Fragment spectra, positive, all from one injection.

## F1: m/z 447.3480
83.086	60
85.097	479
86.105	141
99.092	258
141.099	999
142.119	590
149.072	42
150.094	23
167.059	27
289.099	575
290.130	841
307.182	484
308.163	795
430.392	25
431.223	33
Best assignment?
Ion formula probably C28H47O4+. This scan alone may not settle the call. Some main peaks are unassigned, so the spectrum may be mixed. RT 14.9 min.

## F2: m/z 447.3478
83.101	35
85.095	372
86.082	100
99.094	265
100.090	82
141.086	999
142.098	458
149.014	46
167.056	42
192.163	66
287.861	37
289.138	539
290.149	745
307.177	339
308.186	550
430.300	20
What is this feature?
Ion formula probably C28H47O4+. This scan alone may not settle the call. Some main peaks are unassigned, so the spectrum may be mixed. RT 15.0 min.

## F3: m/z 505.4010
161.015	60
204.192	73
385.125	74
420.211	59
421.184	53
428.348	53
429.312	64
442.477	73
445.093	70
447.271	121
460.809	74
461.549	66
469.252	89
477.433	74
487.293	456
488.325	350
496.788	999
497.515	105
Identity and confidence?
Ion formula probably C30H53N2O4+. This scan alone may not settle the call. Some main peaks are unassigned, so the spectrum may be mixed. RT 15.0 min.

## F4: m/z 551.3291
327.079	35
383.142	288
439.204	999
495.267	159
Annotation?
Tentatively bis(2,4-ditert-butylphenyl) phenyl phosphate, CC(C)(C)c1ccc(OP(=O)(Oc2ccccc2)Oc2ccc(C(C)(C)C)cc2C(C)(C)C)c(C(C)(C)C)c1 (C34H47O4P, [M+H]+). Confidence 0.55. RT 15.1 min.
Ranked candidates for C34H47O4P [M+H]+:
bis(2,4-ditert-butylphenyl) phenyl phosphate, CC(C)(C)c1ccc(OP(=O)(Oc2ccccc2)Oc2ccc(C(C)(C)C)cc2C(C)(C)C)c(C(C)(C)C)c1: 55%
other: 45%
Annotated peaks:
383.142 = C22H24O4P+
439.204 = C26H32O4P+
495.267 = C30H40O4P+

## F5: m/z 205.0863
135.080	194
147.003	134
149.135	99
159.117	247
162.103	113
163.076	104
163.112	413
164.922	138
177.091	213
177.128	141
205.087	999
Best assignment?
Ion formula probably C12H13O3+. This scan alone may not settle the call. RT 15.2 min.

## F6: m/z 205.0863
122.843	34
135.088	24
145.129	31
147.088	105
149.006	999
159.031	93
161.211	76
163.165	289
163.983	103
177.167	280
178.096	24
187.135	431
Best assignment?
Ion formula C12H13O3+; adduct and structure open. This scan alone may not settle the call. Some main peaks are unassigned, so the spectrum may be mixed. RT 15.2 min.

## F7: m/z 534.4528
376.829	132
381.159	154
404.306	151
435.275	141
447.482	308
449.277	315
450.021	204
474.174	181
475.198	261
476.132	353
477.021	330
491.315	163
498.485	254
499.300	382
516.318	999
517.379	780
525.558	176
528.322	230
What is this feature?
Ion formula probably C33H60NO4+. This scan alone may not settle the call. Some main peaks are unassigned, so the spectrum may be mixed. RT 15.2 min.

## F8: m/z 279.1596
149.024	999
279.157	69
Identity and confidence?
Likely formula C16H22O4 ([M+H]+, ion C16H23O4+). Confidence 0.78. RT 15.2 min.
Ranked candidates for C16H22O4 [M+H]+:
Octyl hydrogen phthalate, CCCCCCCCOC(=O)c1ccccc1C(=O)O: 28%
Dibutyl phthalate, CCCCOC(=O)c1ccccc1C(=O)OCCCC: 7%
Diisobutyl phthalate, CC(C)COC(=O)c1ccccc1C(=O)OCC(C)C: 7%
other: 58%
Annotated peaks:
149.024 = C8H5O3+
279.157 = C16H23O4+ precursor

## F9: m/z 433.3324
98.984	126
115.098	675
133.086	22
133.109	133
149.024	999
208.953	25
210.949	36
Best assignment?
Ion formula probably C27H45O4+. Confidence 0.58. RT 15.3 min.
Ranked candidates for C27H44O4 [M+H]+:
2-O-decyl 1-O-nonyl benzene-1,2-dicarboxylate, CCCCCCCCCCOC(=O)c1ccccc1C(=O)OCCCCCCCCC: 10%
other: 90%
Annotated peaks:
149.024 = C8H5O3+

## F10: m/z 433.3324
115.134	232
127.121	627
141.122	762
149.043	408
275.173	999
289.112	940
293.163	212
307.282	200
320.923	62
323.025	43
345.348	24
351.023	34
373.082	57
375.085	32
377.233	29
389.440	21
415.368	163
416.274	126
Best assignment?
Ion formula probably C27H45O4+. This scan alone may not settle the call. Some main peaks are unassigned, so the spectrum may be mixed. RT 15.3 min.

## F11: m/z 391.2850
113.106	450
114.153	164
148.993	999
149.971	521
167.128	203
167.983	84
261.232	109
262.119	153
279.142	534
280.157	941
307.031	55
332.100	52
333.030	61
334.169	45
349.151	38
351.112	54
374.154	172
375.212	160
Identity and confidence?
Ion formula probably C24H39O4+. This scan alone may not settle the call. Some main peaks are unassigned, so the spectrum may be mixed. RT 15.3 min.

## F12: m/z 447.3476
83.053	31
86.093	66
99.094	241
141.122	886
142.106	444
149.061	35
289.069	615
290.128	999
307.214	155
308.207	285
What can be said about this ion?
Ion formula probably C28H47O4+. This scan alone may not settle the call. Some main peaks are unassigned, so the spectrum may be mixed. RT 15.3 min.

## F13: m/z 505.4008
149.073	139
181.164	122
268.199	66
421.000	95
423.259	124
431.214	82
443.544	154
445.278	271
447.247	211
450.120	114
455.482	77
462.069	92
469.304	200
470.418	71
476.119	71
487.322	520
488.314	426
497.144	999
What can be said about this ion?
Ion formula probably C30H53N2O4+. This scan alone may not settle the call. Some main peaks are unassigned, so the spectrum may be mixed. RT 15.3 min.

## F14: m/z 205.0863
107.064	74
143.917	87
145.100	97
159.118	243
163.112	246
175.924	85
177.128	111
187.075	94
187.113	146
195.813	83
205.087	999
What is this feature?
Ion formula probably C12H13O3+. RT 15.3 min.

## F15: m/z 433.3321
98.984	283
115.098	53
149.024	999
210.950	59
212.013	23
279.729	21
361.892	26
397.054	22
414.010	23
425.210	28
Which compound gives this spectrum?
Ion formula probably C27H45O4+. Confidence 0.58. RT 15.5 min.
Ranked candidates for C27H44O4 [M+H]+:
2-O-decyl 1-O-nonyl benzene-1,2-dicarboxylate, CCCCCCCCCCOC(=O)c1ccccc1C(=O)OCCCCCCCCC: 16%
other: 84%
Annotated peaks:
149.024 = C8H5O3+

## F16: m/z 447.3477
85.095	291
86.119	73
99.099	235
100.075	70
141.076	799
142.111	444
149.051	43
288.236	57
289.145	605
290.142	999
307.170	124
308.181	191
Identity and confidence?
Ion formula probably C28H47O4+. This scan alone may not settle the call. Some main peaks are unassigned, so the spectrum may be mixed. RT 15.6 min.

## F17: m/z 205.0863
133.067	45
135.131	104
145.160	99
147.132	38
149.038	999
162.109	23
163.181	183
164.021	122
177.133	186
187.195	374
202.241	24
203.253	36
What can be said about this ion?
Ion formula probably C12H13O3+. This scan alone may not settle the call. RT 15.6 min.

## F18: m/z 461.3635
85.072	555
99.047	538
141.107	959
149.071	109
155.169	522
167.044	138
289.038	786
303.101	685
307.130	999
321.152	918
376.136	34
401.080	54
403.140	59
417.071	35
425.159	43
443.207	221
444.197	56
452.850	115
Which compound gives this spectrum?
Ion formula C29H49O4+; adduct and structure open. This scan alone may not settle the call. Some main peaks are unassigned, so the spectrum may be mixed. RT 15.6 min.

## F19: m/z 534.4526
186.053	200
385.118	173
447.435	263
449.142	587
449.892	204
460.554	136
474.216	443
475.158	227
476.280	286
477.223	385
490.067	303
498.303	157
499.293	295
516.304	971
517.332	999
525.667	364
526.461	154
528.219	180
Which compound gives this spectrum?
Ion formula probably C33H60NO4+. This scan alone may not settle the call. Some main peaks are unassigned, so the spectrum may be mixed. RT 15.6 min.

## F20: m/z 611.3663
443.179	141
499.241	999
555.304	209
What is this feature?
Ion formula probably C40H52O3P+. Likely class: Benzene and substituted derivatives. Confidence 0.66. RT 15.7 min.
Ranked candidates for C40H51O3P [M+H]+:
CC(C)(C)c1ccc(OP(Oc2ccc(-c3ccccc3)cc2)Oc2ccc(C(C)(C)C)cc2C(C)(C)C)c(C(C)(C)C)c1 (in silico): 10%
other: 90%
Annotated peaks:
443.179 = C28H28O3P+
499.241 = C32H36O3P+
555.304 = C36H44O3P+

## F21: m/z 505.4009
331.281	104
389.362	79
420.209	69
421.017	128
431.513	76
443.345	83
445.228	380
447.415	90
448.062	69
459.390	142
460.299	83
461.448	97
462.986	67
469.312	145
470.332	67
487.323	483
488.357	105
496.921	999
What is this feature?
Ion formula probably C30H53N2O4+. This scan alone may not settle the call. Some main peaks are unassigned, so the spectrum may be mixed. RT 15.7 min.

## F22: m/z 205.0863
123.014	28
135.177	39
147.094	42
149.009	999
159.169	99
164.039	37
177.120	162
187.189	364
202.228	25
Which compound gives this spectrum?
Ion formula probably C12H13O3+. This scan alone may not settle the call. Some main peaks are unassigned, so the spectrum may be mixed. RT 15.8 min.

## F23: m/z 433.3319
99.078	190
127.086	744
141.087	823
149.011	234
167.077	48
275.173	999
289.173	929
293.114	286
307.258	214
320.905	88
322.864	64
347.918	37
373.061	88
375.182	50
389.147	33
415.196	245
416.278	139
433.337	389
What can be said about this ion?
Ion formula probably C27H45O4+. This scan alone may not settle the call. Some main peaks are unassigned, so the spectrum may be mixed. RT 15.8 min.

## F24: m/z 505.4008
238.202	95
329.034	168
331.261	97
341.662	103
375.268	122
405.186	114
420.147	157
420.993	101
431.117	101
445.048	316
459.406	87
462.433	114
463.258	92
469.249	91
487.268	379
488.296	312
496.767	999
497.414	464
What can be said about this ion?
Ion formula probably C30H53N2O4+. This scan alone may not settle the call. Some main peaks are unassigned, so the spectrum may be mixed. RT 15.9 min.

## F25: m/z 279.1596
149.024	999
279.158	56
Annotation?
Likely formula C16H22O4 ([M+H]+, ion C16H23O4+). This scan alone may not settle the call. Confidence 0.78. RT 15.9 min.
Ranked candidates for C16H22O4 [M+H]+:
Dibutyl phthalate, CCCCOC(=O)c1ccccc1C(=O)OCCCC: 31%
Diisobutyl phthalate, CC(C)COC(=O)c1ccccc1C(=O)OCC(C)C: 4%
Octyl hydrogen phthalate, CCCCCCCCOC(=O)c1ccccc1C(=O)O: 4%
other: 61%
Annotated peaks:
149.024 = C8H5O3+
279.158 = C16H23O4+ precursor

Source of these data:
Sample origin: Homo sapiens
Acquired on: LTQ Velos ETD
Run details: clinical group: reference population (no known metabolic disease); method: lipidomics LC-MS/MS positive mode; material: cerebrospinal fluid
Study: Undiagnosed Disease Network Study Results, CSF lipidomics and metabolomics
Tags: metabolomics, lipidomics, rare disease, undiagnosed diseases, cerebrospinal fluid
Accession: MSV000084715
